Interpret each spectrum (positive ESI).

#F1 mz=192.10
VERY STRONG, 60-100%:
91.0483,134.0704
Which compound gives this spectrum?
Likely inorganic or metal-containing ion. A better scan would help confirm this. RT 11.7 min.

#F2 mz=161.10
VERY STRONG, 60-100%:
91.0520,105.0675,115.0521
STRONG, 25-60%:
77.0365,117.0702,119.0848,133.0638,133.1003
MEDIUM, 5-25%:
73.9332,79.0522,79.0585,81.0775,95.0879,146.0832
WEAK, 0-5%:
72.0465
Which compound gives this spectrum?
Likely inorganic or metal-containing ion. A better scan would help confirm this. RT 11.5 min.

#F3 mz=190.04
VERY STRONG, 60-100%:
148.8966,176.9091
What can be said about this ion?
Likely inorganic or metal-containing ion. A better scan would help confirm this. RT 11.6 min.

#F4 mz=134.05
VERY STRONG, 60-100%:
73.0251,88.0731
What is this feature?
Likely inorganic or metal-containing ion. A better scan would help confirm this. RT 11.5 min.

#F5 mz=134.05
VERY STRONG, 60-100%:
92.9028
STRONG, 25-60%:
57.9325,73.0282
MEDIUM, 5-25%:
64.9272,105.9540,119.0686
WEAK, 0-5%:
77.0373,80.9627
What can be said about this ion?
Likely inorganic or metal-containing ion. RT 11.6 min.

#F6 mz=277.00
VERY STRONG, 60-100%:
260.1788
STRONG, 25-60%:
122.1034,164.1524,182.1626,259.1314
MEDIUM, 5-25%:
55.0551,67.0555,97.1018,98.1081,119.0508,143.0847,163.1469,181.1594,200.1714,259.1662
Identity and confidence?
Likely inorganic or metal-containing ion. A better scan would help confirm this. RT 11.6 min.

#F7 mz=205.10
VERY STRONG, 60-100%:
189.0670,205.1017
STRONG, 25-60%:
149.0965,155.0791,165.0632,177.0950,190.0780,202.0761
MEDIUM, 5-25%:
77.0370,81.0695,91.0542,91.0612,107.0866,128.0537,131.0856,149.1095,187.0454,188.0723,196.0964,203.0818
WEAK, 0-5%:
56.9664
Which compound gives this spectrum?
Likely inorganic or metal-containing ion. A better scan would help confirm this. RT 11.4 min.

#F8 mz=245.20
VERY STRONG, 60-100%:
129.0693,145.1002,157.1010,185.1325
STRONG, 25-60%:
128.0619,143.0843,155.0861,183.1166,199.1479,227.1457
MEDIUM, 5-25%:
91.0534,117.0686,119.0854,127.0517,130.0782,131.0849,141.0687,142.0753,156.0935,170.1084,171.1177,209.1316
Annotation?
Likely inorganic or metal-containing ion. A better scan would help confirm this. RT 11.4 min.

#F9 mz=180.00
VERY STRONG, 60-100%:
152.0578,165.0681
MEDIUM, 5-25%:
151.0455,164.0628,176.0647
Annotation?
Likely inorganic or metal-containing ion. A better scan would help confirm this. RT 11.4 min.

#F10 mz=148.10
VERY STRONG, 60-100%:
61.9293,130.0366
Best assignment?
Likely inorganic or metal-containing ion. A better scan would help confirm this. RT 11.6 min.

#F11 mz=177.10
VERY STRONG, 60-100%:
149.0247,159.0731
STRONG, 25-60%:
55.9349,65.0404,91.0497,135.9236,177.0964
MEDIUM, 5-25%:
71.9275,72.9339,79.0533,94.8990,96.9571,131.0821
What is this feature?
Likely inorganic or metal-containing ion. A better scan would help confirm this. RT 11.7 min.

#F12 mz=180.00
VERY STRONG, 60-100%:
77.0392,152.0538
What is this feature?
Likely inorganic or metal-containing ion. A better scan would help confirm this. RT 11.4 min.

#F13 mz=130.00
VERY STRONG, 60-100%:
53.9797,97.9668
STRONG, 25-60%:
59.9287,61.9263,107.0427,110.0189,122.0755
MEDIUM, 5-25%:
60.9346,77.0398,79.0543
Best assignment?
Likely inorganic or metal-containing ion. A better scan would help confirm this. RT 11.6 min.

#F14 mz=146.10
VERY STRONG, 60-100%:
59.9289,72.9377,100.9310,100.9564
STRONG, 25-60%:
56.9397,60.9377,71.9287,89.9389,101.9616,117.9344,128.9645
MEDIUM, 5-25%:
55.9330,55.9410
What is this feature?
Likely inorganic or metal-containing ion. RT 11.6 min.

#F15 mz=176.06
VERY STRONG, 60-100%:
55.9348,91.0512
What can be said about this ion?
Likely inorganic or metal-containing ion. A better scan would help confirm this. RT 11.5 min.

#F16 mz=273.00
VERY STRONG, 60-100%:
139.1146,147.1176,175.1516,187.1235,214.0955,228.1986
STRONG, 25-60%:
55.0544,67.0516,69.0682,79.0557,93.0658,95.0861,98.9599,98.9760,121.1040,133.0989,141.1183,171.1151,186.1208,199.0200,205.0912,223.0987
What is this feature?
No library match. Formula: undetermined. Small ions: 55.0544 C4H7+. RT 11.7 min.

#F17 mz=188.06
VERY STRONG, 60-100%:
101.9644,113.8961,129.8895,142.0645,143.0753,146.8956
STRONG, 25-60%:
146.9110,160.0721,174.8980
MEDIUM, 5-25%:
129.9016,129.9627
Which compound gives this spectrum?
Likely inorganic or metal-containing ion. A better scan would help confirm this. RT 11.7 min.

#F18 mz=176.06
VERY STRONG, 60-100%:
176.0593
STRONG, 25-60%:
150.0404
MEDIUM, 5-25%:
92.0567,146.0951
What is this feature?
Likely inorganic or metal-containing ion. A better scan would help confirm this. RT 11.4 min.

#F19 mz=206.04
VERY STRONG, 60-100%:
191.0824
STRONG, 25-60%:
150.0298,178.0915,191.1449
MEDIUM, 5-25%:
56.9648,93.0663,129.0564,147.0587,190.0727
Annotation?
Likely inorganic or metal-containing ion. A better scan would help confirm this. RT 11.4 min.

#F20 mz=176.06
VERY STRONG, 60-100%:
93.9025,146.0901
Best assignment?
Likely inorganic or metal-containing ion. A better scan would help confirm this. RT 11.7 min.

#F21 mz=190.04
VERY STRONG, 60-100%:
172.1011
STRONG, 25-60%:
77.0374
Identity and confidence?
Likely inorganic or metal-containing ion. A better scan would help confirm this. RT 11.5 min.

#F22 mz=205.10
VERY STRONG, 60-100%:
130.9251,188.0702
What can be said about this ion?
Likely inorganic or metal-containing ion. A better scan would help confirm this. RT 11.6 min.

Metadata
Species: Mus musculus
Mass spectrometer: ABI Sciex 5600 TripleTOF
Treatment: none (chow diet)
Genotype: Ahr knockout (Ahr-/-)
Material: serum
Sample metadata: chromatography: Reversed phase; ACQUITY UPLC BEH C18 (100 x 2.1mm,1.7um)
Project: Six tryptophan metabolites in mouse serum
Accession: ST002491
